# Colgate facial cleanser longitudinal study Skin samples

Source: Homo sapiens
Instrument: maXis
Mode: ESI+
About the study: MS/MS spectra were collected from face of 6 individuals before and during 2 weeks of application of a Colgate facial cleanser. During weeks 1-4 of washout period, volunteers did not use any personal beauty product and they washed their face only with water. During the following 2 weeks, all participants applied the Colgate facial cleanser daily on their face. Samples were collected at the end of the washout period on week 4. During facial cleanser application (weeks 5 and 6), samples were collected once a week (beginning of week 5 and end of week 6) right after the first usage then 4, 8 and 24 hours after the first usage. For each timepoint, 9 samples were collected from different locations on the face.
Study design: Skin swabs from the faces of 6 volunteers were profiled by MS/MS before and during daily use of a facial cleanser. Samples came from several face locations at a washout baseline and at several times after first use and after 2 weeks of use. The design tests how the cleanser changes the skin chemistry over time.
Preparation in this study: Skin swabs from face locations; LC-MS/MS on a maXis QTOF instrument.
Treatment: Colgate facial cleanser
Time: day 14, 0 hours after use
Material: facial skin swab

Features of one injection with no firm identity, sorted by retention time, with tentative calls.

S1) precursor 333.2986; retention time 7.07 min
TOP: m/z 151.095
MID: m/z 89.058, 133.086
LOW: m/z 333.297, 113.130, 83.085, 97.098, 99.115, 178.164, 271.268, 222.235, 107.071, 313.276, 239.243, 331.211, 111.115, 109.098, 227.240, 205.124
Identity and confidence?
Ion C19H41O4+, likely [M+H]+ of C19H40O4; structure open. A better scan would help confirm this.
Structure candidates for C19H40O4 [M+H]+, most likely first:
- 2-[2-(2-tridecoxyethoxy)ethoxy]ethanol, CCCCCCCCCCCCCOCCOCCOCCO: 0.31
- 2-[2-(2-tridecan-5-yloxyethoxy)ethoxy]ethanol, CCCCCCCCC(CCCC)OCCOCCOCCO: 0.04
- 2-[2-(2-tridecan-6-yloxyethoxy)ethoxy]ethanol, CCCCCCCC(CCCCC)OCCOCCOCCO: 0.04
- 2-[2-[2-(2-pentyloctoxy)ethoxy]ethoxy]ethanol, CCCCCCC(CCCCC)COCCOCCOCCO: 0.03
- 1-[2-[2-(2-hexoxyethoxy)ethoxy]ethoxy]heptane, CCCCCCCOCCOCCOCCOCCCCCC: 0.03
- not listed: 0.55
Annotated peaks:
- 333.297 = C19H41O4+ (precursor)
- 151.095 = C6H15O4+
- 107.071 = C4H11O3+
- 83.085 = C6H11+

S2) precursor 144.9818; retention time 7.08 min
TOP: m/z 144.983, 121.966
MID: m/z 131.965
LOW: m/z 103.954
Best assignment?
Best ion formula, uncertain: C5H2N2NaS+. A better scan would help confirm this. Much of the strong signal is not assigned to this ion.

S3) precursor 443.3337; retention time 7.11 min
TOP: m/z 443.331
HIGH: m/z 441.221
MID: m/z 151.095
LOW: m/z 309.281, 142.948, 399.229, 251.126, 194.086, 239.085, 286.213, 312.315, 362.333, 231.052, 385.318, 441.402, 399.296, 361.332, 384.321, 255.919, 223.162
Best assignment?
Composition C23H48NaO6+; not identified further. This ion alone may not settle the call.

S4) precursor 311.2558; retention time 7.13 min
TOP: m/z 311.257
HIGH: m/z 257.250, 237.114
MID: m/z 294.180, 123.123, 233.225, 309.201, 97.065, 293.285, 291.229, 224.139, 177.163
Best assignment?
Best ion formula, uncertain: C19H35O3+. A better scan would help confirm this.

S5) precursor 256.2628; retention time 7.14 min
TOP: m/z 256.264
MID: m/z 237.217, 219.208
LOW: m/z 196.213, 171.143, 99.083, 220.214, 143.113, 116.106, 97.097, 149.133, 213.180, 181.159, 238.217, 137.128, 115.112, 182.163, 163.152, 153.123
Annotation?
Best ion formula, uncertain: C16H34NO+. A better scan would help confirm this.

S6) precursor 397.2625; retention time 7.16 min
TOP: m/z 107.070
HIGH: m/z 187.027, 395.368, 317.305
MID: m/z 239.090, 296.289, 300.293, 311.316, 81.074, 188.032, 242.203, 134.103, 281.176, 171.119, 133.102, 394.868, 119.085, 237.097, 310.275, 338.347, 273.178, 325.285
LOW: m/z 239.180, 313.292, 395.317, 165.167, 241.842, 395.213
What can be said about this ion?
[M+H]+ of C19H40O6S; a weak lead is 2-(2-pentadecoxyethoxy)ethyl hydrogen sulfate, CCCCCCCCCCCCCCCOCCOCCOS(=O)(=O)O or something close to it. A better scan would help confirm this.
Structure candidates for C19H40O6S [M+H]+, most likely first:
- 2-(2-pentadecoxyethoxy)ethyl hydrogen sulfate, CCCCCCCCCCCCCCCOCCOCCOS(=O)(=O)O: 0.57
- not listed: 0.43
Annotated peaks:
- 317.305 = C19H41O3+ (SO3 lost)
- 281.176 = C13H29O4S+
- 187.027 = C4H11O6S+
- 171.119 = C10H19S+
- 133.102 = C10H13+
- 119.085 = C9H11+
- 107.070 = C4H11O3+

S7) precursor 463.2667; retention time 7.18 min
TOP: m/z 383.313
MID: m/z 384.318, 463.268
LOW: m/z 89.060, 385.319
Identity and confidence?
[M+Na]+ of C21H44O7S; probably 2-[2-(2-pentadecoxyethoxy)ethoxy]ethyl hydrogen sulfate, CCCCCCCCCCCCCCCOCCOCCOCCOS(=O)(=O)O or a near isomer.
Structure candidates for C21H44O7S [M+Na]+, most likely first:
- 2-[2-(2-pentadecoxyethoxy)ethoxy]ethyl hydrogen sulfate, CCCCCCCCCCCCCCCOCCOCCOCCOS(=O)(=O)O: 0.71
- not listed: 0.29
Annotated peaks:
- 463.268 = C21H44NaO7S+ (precursor)
- 383.313 = C21H44NaO4+ (SO3 lost)

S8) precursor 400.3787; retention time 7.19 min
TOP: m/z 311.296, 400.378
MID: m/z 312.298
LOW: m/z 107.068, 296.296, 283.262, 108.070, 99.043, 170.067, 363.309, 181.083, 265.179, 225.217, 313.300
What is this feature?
Best ion formula, uncertain: C24H50NO3+. A better scan would help confirm this.
Structure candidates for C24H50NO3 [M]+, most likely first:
- 2-hydroxyethyl-dimethyl-(2-octadecanoyloxyethyl)azanium, CCCCCCCCCCCCCCCCCC(=O)OCC[N+](C)(C)CCO: 0.33
- not listed: 0.67
Annotated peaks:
- 400.378 = C24H50NO3+ (precursor)
- 311.296 = C20H39O2+ (C4H11NO lost)
- 296.296 = C19H38NO+
- 283.262 = C18H35O2+
- 99.043 = C5H7O2+

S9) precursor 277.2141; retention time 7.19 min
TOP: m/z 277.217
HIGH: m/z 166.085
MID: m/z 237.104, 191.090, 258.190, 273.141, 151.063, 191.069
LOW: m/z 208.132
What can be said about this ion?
Best ion formula, uncertain: C18H29O2+. A better scan would help confirm this. Much of the strong signal is not assigned to this ion.

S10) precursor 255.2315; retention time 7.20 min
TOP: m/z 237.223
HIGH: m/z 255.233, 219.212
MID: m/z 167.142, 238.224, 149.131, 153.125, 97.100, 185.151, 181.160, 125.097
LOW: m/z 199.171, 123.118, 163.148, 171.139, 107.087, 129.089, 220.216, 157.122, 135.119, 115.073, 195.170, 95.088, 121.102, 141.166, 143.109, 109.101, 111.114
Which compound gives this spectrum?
Ion C16H31O2+, likely [M+H]+ of C16H30O2; structure open. A better scan would help confirm this.
Annotated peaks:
- 255.233 = C16H31O2+ (precursor)
- 237.223 = C16H29O+ (H2O lost)
- 171.139 = C10H19O2+ (C6H12 lost)
- 167.142 = C11H19O+ (C5H12O lost)
- 157.122 = C9H17O2+ (C7H14 lost)
- 125.097 = C8H13O+
- 123.118 = C9H15+
- 121.102 = C9H13+
- 107.087 = C8H11+
- 97.100 = C7H13+

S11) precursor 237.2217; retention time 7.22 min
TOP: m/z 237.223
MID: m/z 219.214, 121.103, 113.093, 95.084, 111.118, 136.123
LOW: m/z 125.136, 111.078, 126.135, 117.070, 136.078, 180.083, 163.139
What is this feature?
Composition C16H29O+; not identified further.

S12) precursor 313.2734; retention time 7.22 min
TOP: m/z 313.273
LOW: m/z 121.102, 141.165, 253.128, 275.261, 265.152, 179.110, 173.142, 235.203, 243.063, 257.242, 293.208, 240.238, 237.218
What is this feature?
Composition C19H37O3+; not identified further. A better scan would help confirm this.

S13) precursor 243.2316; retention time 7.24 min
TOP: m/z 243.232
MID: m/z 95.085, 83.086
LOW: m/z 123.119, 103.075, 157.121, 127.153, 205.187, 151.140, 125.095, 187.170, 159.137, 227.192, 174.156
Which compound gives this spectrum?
Ion C15H31O2+, likely [M+H]+ of C15H30O2; structure open.
Structure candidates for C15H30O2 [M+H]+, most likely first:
- Methyl tetradecanoate, CCCCCCCCCCCCCC(=O)OC: 0.36
- 3,7,11-trimethyldodecanoic acid, CC(C)CCCC(C)CCCC(C)CC(=O)O: 0.04
- not listed: 0.60
Annotated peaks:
- 243.232 = C15H31O2+ (precursor)
- 187.170 = C11H23O2+ (C4H8 lost)
- 159.137 = C9H19O2+ (C6H12 lost)
- 125.095 = C8H13O+
- 103.075 = C5H11O2+
- 95.085 = C7H11+
- 83.086 = C6H11+

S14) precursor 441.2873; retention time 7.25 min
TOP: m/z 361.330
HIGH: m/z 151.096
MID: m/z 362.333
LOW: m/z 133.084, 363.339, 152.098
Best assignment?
[M+H]+ of C21H44O7S; a weak lead is 2-[2-(2-pentadecoxyethoxy)ethoxy]ethyl hydrogen sulfate, CCCCCCCCCCCCCCCOCCOCCOCCOS(=O)(=O)O or something close to it. A better scan would help confirm this.
Structure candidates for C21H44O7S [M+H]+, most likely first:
- 2-[2-(2-pentadecoxyethoxy)ethoxy]ethyl hydrogen sulfate, CCCCCCCCCCCCCCCOCCOCCOCCOS(=O)(=O)O: 0.66
- not listed: 0.34
Annotated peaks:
- 361.330 = C21H45O4+ (SO3 lost)
- 151.096 = C6H15O4+

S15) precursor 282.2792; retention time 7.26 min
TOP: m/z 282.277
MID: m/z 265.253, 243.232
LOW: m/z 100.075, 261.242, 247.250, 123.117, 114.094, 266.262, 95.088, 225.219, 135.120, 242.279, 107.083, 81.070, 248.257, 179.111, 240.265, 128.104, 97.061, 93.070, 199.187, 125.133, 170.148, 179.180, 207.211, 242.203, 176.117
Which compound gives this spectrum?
Best ion formula, uncertain: C18H36NO+.

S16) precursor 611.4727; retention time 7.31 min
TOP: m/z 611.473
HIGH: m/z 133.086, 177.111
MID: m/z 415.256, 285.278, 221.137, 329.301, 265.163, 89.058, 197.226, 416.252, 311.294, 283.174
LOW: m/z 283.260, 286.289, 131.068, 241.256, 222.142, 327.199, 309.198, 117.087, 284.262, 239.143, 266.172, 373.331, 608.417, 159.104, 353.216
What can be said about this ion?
[M+H]+ of C32H66O10; a weak lead is CCCCCCCCCCCCCCOCCOCCOCCOCCOCCOCCOCCOCCOCCO or something close to it.
Structure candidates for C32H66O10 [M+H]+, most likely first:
- CCCCCCCCCCCCCCOCCOCCOCCOCCOCCOCCOCCOCCOCCO: 0.68
- not listed: 0.32
Annotated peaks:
- 611.473 = C32H67O10+ (precursor)
- 415.256 = C18H39O10+
- 373.331 = C22H45O4+
- 353.216 = C16H33O8+
- 327.199 = C14H31O8+
- 311.294 = C20H39O2+
- 285.278 = C18H37O2+
- 283.174 = C12H27O7+
- 265.163 = C12H25O6+
- 239.143 = C17H19O+
- 221.137 = C10H21O5+
- 197.226 = C14H29+
- 177.111 = C8H17O4+
- 133.086 = C6H13O3+

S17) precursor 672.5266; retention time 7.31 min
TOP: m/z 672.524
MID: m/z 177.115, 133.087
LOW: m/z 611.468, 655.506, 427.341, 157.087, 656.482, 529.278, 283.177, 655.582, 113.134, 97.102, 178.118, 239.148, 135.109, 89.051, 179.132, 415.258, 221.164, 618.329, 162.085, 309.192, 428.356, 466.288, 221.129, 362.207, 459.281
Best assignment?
Best ion formula, uncertain: C34H74NO11+.

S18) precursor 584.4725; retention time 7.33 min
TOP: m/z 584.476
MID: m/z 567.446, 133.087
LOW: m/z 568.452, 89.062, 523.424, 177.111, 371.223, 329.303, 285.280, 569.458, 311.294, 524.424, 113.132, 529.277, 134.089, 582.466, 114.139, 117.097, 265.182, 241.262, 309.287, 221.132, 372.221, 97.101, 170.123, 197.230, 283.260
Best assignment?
[M+NH4]+ of C30H62O9; a weak lead is CCCCCCCCCCCCCCOCCOCCOCCOCCOCCOCCOCCOCCO or something close to it. A better scan would help confirm this.
Structure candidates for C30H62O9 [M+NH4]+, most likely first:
- CCCCCCCCCCCCCCOCCOCCOCCOCCOCCOCCOCCOCCO: 0.64
- not listed: 0.36
Annotated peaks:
- 584.476 = C30H66NO9+ (precursor)
- 567.446 = C30H63O9+ (NH3 lost)
- 372.221 = C15H34NO9+
- 311.294 = C20H39O2+
- 285.280 = C18H37O2+
- 221.132 = C17H17+
- 177.111 = C8H17O4+
- 133.087 = C6H13O3+
- 113.132 = C8H17+
- 97.101 = C7H13+

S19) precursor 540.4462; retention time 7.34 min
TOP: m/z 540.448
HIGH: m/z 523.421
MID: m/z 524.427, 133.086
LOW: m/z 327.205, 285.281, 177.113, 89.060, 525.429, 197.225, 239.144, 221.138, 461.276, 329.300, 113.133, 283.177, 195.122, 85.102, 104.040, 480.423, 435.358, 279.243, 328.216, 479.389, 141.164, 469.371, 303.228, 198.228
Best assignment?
[M+NH4]+ of C28H58O8; a weak lead is CCCCCCCCCCCCCCOCCOCCOCCOCCOCCOCCOCCO or something close to it.
Structure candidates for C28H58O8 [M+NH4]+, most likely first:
- CCCCCCCCCCCCCCOCCOCCOCCOCCOCCOCCOCCO: 0.61
- not listed: 0.39
Annotated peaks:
- 540.448 = C28H62NO8+ (precursor)
- 523.421 = C28H59O8+ (NH3 lost)
- 197.225 = C14H29+
- 195.122 = C8H19O5+
- 113.133 = C8H17+
- 85.102 = C6H13+
